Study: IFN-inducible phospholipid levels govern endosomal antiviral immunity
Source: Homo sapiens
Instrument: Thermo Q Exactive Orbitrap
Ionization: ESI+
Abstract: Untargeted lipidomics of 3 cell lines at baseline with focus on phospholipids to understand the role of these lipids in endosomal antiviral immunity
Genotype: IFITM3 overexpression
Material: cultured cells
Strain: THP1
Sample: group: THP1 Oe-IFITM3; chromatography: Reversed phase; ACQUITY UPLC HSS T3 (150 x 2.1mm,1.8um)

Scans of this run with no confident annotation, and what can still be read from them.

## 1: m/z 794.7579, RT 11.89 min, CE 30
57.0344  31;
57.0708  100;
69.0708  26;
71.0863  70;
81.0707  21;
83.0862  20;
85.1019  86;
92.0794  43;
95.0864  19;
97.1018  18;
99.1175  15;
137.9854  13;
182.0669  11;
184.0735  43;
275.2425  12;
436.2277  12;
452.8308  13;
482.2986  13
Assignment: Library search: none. Formula: undetermined. Low-mass fragments fit 99.1175 C7H15+, 97.1018 C7H13+, 95.0864 C7H11+, 85.1019 C6H13+, 83.0862 C6H11+, 81.0707 C6H9+, 71.0863 C5H11+, 69.0708 C5H9+, 57.0708 C4H9+, 57.0344 C3H5O+.

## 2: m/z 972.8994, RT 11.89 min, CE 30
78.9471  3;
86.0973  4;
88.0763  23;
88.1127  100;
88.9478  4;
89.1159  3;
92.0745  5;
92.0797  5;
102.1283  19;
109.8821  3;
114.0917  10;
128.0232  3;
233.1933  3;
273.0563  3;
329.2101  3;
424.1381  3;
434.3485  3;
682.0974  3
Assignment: Ion formula probably C62H118NO6+. Estimated probability 0.59.

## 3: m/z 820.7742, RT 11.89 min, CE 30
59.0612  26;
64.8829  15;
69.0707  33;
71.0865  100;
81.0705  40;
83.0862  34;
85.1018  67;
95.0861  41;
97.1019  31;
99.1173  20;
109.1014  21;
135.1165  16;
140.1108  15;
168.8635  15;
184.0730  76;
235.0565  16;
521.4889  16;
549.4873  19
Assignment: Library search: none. Formula: undetermined. Low-mass fragments fit 109.1014 C8H13+, 99.1173 C7H15+, 97.1019 C7H13+, 95.0861 C7H11+, 85.1018 C6H13+, 83.0862 C6H11+, 81.0705 C6H9+, 71.0865 C5H11+, 69.0707 C5H9+, 59.0612 C2H7N2+.

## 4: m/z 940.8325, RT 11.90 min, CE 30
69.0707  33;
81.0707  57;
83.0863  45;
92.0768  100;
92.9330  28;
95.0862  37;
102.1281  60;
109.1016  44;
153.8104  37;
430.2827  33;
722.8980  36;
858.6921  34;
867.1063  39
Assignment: Ion formula probably C60H110NO6+.

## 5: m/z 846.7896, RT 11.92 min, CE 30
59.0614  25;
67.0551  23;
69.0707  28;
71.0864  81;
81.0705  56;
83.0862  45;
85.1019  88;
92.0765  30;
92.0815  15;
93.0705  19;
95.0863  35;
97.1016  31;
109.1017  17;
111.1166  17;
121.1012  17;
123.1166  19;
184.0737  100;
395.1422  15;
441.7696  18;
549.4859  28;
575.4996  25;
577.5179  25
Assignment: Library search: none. Formula: undetermined. Low-mass fragments fit 123.1166 C9H15+, 121.1012 C9H13+, 111.1166 C8H15+, 109.1017 C8H13+, 97.1016 C7H13+, 95.0863 C7H11+, 93.0705 C7H9+, 85.1019 C6H13+, 83.0862 C6H11+, 81.0705 C6H9+, 71.0864 C5H11+, 69.0707 C5H9+, 67.0551 C5H7+.

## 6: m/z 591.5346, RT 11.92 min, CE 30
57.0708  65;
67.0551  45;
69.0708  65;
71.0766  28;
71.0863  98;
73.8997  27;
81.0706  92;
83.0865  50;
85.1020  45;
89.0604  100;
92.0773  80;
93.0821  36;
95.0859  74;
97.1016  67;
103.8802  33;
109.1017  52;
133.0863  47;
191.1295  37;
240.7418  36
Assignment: Ion formula probably C38H71O4+. Estimated probability 0.80.
Peaks: 57.0708: C4H9+ | 67.0551: C5H7+ | 69.0708: C5H9+ | 71.0863: C5H11+ | 81.0706: C6H9+ | 83.0865: C6H11+ | 85.1020: C6H13+ | 95.0859: C7H11+ | 97.1016: C7H13+ | 109.1017: C8H13+ | 191.1295: C9H19O4+

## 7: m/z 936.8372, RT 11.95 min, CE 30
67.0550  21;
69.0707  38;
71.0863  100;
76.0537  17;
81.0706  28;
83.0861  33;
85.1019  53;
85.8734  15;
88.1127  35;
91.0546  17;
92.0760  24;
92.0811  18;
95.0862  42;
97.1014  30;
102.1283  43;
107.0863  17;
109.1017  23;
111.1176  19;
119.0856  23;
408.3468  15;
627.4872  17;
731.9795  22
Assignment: Ion formula probably C61H110NO5+. Estimated probability 0.74.
Peaks: 67.0550: C5H7+ | 69.0707: C5H9+ | 71.0863: C5H11+ | 81.0706: C6H9+ | 83.0861: C6H11+ | 85.1019: C6H13+ | 91.0546: C7H7+ | 95.0862: C7H11+ | 97.1014: C7H13+ | 107.0863: C8H11+ | 109.1017: C8H13+ | 111.1176: C8H15+ | 119.0856: C9H11+ | 627.4872: C39H65NO5+•

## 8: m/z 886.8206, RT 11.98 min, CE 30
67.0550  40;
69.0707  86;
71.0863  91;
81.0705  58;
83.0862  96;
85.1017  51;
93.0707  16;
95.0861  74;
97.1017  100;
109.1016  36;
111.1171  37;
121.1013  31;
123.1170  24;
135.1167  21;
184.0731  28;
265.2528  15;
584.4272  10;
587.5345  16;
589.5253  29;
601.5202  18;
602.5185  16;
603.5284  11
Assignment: Ion C57H108NO5+, likely [M+NH4]+ of C57H104O5; structure open. Estimated probability 0.84.
Peaks: 67.0550: C5H7+ | 69.0707: C5H9+ | 71.0863: C5H11+ | 81.0705: C6H9+ | 83.0862: C6H11+ | 85.1017: C6H13+ | 93.0707: C7H9+ | 95.0861: C7H11+ | 97.1017: C7H13+ | 109.1016: C8H13+ | 111.1171: C8H15+ | 121.1013: C9H13+ | 123.1170: C9H15+ | 135.1167: C10H15+ | 184.0731: C9H12O4+• | 265.2528: C18H33O+ | 601.5202: C39H69O4+ | 602.5185: C38H68NO4+
